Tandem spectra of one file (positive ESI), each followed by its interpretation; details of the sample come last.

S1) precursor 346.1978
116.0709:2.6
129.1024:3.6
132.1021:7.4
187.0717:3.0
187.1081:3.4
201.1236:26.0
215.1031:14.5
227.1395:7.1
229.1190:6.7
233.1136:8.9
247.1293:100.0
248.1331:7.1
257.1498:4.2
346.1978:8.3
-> Tentatively Ile-Asp-Val, CCC(C)C(N)C(=O)NC(CC(=O)O)C(=O)NC(C(=O)O)C(C)C or a related isomer (C15H27N3O6, [M+H]+). Class: Polypeptides. (p = 0.51). It comes off at 102 s.
Peaks: 346.1978 C15H28N3O6+ (precursor); 257.1498 C12H21N2O4+ (C3H7NO2 lost); 247.1293 C10H19N2O5+ (C5H9NO lost); 233.1136 C9H17N2O5+; 229.1190 C10H17N2O4+; 227.1395 C11H19N2O3+; 215.1031 C9H15N2O4+; 201.1236 C9H17N2O3+; 132.1021 C6H14NO2+

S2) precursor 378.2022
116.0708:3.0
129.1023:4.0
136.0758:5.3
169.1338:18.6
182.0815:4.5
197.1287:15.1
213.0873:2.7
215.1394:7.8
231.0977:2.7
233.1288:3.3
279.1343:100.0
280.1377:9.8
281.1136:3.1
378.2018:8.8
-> Tentatively Val-Pro-Tyr, CC(C)C(N)C(=O)N1CCCC1C(=O)NC(Cc1ccc(O)cc1)C(=O)O or a related isomer (C19H27N3O5, [M+H]+). Class: Carboxylic acids and derivatives. (p = 0.63). It comes off at 102 s.
Peaks: 378.2018 C19H28N3O5+ (precursor); 279.1343 C14H19N2O4+ (C5H9NO lost); 215.1394 C10H19N2O3+; 197.1287 C10H17N2O2+; 182.0815 C9H12NO3+; 169.1338 C9H17N2O+; 136.0758 C8H10NO+
Structure candidates for C19H27N3O5 [M+H]+, most likely first: Val-Pro-Tyr, CC(C)C(N)C(=O)N1CCCC1C(=O)NC(Cc1ccc(O)cc1)C(=O)O, p=0.63; something else, p=0.37

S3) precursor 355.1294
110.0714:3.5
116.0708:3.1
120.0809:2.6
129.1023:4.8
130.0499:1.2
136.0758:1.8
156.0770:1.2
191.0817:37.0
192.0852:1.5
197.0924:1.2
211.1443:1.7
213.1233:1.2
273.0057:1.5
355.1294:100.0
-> Low-mass fragments fit 116.0708 C5H10NO2+, 110.0714 C5H8N3+. It comes off at 102 s.

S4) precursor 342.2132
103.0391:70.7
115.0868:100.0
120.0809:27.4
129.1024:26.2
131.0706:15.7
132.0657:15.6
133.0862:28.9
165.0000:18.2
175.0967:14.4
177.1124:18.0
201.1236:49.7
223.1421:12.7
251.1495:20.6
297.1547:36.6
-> The ion is C15H28N5O4+. A better scan would help confirm this. (p = 0.91). It comes off at 103 s.
Peaks: 251.1495 C12H19N4O2+ (C3H9NO2 lost); 223.1421 C10H17N5O+•; 201.1236 C9H17N2O3+; 175.0967 C8H15O4+; 132.0657 C5H10NO3+; 131.0706 C6H11O3+; 115.0868 C5H11N2O+; 103.0391 C4H7O3+

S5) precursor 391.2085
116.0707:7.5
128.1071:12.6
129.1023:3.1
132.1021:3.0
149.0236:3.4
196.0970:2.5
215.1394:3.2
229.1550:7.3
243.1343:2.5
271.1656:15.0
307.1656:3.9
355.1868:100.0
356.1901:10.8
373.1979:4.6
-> Likely formula C17H30N2O8 ([M+H]+, ion C17H31N2O8+). Class: Carboxylic acids and derivatives. A better scan would help confirm this. (p = 0.85). It comes off at 103 s.
Peaks: 373.1979 C17H29N2O7+ (H2O lost); 355.1868 C17H27N2O6+ (2 H2O lost); 271.1656 C13H23N2O4+; 229.1550 C11H21N2O3+; 128.1071 C7H14NO+; 116.0707 C5H10NO2+

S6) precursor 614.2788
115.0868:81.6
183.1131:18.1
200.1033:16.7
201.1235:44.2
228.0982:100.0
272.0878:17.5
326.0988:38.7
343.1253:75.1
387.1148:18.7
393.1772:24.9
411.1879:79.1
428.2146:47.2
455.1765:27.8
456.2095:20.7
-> Low-mass fragments fit 115.0868 C5H11N2O+. It comes off at 104 s.

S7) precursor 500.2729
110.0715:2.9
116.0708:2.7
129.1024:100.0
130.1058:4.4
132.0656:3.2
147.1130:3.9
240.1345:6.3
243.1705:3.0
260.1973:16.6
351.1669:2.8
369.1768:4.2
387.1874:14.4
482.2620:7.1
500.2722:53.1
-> Ion formula probably C22H38N5O8+. (p = 0.53). It comes off at 104 s.
Peaks: 500.2722 C22H38N5O8+ (precursor); 482.2620 C22H36N5O7+ (H2O lost); 387.1874 C16H27N4O7+; 369.1768 C16H25N4O6+; 260.1973 C12H26N3O3+; 240.1345 C11H18N3O3+

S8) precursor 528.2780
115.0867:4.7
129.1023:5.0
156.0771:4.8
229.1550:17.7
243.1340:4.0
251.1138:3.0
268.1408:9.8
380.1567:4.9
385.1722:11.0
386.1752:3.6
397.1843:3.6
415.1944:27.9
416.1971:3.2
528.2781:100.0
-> Ion formula probably C22H38N7O8+. A better scan would help confirm this. (p = 0.87). It comes off at 106 s.
Peaks: 528.2781 C22H38N7O8+ (precursor); 415.1944 C16H27N6O7+; 397.1843 C16H25N6O6+; 385.1722 C16H25N4O7+; 380.1567 C16H22N5O6+; 268.1408 C11H18N5O3+; 243.1340 C11H19N2O4+; 229.1550 C11H21N2O3+; 156.0771 C6H10N3O2+; 115.0867 C5H11N2O+

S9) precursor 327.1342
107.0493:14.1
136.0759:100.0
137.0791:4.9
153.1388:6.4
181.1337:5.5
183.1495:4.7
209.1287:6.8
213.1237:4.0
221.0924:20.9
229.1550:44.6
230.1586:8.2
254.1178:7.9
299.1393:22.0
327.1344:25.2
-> Tentatively O=C1NC(Cc2ccc(O)cc2)C(=O)NC1Cc1ccc(O)cc1 or a related isomer (C18H18N2O4, [M+H]+). (p = 0.66). It comes off at 107 s.
Peaks: 327.1344 C18H19N2O4+ (precursor); 299.1393 C17H19N2O3+ (CO lost); 254.1178 C16H16NO2+ (C2H3NO2 lost); 221.0924 C11H13N2O3+; 136.0759 C8H10NO+; 107.0493 C7H7O+
Structure candidates for C18H18N2O4 [M+H]+, most likely first: O=C1NC(Cc2ccc(O)cc2)C(=O)NC1Cc1ccc(O)cc1, p=0.66; something else, p=0.34

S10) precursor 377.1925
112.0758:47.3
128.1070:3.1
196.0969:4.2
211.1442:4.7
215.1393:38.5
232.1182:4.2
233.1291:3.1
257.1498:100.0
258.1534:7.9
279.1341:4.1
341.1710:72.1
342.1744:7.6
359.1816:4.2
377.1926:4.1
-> Likely formula C16H28N2O8 ([M+H]+, ion C16H29N2O8+). (p = 0.77). It comes off at 109 s.
Peaks: 377.1926 C16H29N2O8+ (precursor); 359.1816 C16H27N2O7+ (H2O lost); 341.1710 C16H25N2O6+ (2 H2O lost); 279.1341 C14H19N2O4+ (C2H10O4 lost); 257.1498 C12H21N2O4+; 232.1182 C10H18NO5+; 215.1393 C10H19N2O3+; 211.1442 C11H19N2O2+; 196.0969 C10H14NO3+; 112.0758 C6H10NO+

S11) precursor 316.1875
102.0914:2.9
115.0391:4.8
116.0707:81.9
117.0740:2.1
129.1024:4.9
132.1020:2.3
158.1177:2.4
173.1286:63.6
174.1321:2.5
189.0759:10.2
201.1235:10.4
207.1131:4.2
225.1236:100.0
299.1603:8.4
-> Likely formula C14H25N3O5 ([M+H]+, ion C14H26N3O5+). Class: Carboxylic acids and derivatives. (p = 0.79). It comes off at 109 s.
Peaks: 299.1603 C14H23N2O5+ (NH3 lost); 225.1236 C11H17N2O3+ (C3H9NO2 lost); 207.1131 C11H15N2O2+; 201.1235 C9H17N2O3+; 189.0759 C8H13O5+; 173.1286 C8H17N2O2+; 116.0707 C5H10NO2+; 115.0391 C5H7O3+
Structure candidates for C14H25N3O5 [M+H]+, most likely first: Thr-Val-Pro, CC(C)C(NC(=O)C(N)C(C)O)C(=O)N1CCCC1C(=O)O, p=0.18; Ser-Ile-Pro, CCC(C)C(NC(=O)C(N)CO)C(=O)N1CCCC1C(=O)O, p=0.10; Val-Thr-Pro, CC(C)C(N)C(=O)NC(C(=O)N1CCCC1C(=O)O)C(C)O, p=0.08; Ser-Leu-Pro, CC(C)CC(NC(=O)C(N)CO)C(=O)N1CCCC1C(=O)O, p=0.06; something else, p=0.58

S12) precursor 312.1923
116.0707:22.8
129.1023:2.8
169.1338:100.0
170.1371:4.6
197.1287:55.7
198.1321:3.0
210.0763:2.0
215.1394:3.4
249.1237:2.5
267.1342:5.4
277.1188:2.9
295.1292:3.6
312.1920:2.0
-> Tentatively Pro-Val-Pro, CC(C)C(NC(=O)C1CCCN1)C(=O)N1CCCC1C(=O)O or a related isomer (C15H25N3O4, [M+H]+). Class: Carboxylic acids and derivatives. (p = 0.52). It comes off at 110 s.
Peaks: 312.1920 C15H26N3O4+ (precursor); 267.1342 C13H19N2O4+ (C2H7N lost); 197.1287 C10H17N2O2+; 169.1338 C9H17N2O+; 116.0707 C5H10NO2+
Structure candidates for C15H25N3O4 [M+H]+, most likely first: Pro-Val-Pro, CC(C)C(NC(=O)C1CCCN1)C(=O)N1CCCC1C(=O)O, p=0.29; Val-pro-pro, CC(C)C(N)C(=O)N1CCCC1C(=O)N1CCCC1C(=O)O, p=0.11; something else, p=0.60

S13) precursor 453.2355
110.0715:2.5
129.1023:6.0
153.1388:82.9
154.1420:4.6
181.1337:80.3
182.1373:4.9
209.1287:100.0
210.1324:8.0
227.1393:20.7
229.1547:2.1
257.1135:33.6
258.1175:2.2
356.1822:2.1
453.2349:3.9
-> Likely formula C21H32N4O7 ([M+H]+, ion C21H33N4O7+). (p = 0.86). It comes off at 111 s.
Peaks: 453.2349 C21H33N4O7+ (precursor); 257.1135 C11H17N2O5+; 227.1393 C11H19N2O3+; 209.1287 C11H17N2O2+; 181.1337 C10H17N2O+; 153.1388 C9H17N2+

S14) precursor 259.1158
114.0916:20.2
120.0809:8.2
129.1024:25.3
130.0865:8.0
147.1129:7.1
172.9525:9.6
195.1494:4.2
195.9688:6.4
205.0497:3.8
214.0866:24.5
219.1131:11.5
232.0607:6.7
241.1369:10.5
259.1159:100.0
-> Low-mass fragments fit 147.1129 C6H15N2O2+, 130.0865 C6H12NO2+, 114.0916 C6H12NO+. It comes off at 113 s.

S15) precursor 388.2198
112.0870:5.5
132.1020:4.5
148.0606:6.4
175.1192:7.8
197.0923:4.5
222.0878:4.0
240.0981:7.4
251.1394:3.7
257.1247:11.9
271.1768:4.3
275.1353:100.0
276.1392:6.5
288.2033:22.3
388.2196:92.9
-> Ion formula probably C16H30N5O6+. A better scan would help confirm this. (p = 0.65). It comes off at 113 s.
Peaks: 388.2196 C16H30N5O6+ (precursor); 288.2033 C12H26N5O3+; 275.1353 C10H19N4O5+; 271.1768 C12H23N4O3+; 257.1247 C10H17N4O4+; 240.0981 C10H14N3O4+; 197.0923 C9H13N2O3+; 175.1192 C6H15N4O2+; 148.0606 C5H10NO4+; 132.1020 C6H14NO2+; 112.0870 C5H10N3+

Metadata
Sample origin: Lysinibacillus sp. BK089
Mass spectrometer: Q Exactive
Sample metadata: method: C18 reverse phase, positive mode, Q Exactive; material: culture supernatant; extract: methanol-water (1:1); strain: Lysinibacillus sp. BK089; medium: R2A
Title: Populus trees 153 microbial isolates
